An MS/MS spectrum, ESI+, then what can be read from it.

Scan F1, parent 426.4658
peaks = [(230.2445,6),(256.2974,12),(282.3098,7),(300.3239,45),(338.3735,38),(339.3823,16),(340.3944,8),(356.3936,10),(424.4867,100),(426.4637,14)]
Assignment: Tentative composition C28H60NO+. This scan alone may not settle the call. Some main peaks are unassigned, so the spectrum may be mixed. RT = 11.4 min

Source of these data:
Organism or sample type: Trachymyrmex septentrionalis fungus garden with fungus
Instrument: maXis
Extract: dichloromethane-methanol 2:1
Method: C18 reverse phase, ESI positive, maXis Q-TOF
Strain: JKS1884
Material: fungus garden
Dataset: 3D Trachymyrmex septentrionalis fungus garden colonized with JKS1884 - deconstruction
Repository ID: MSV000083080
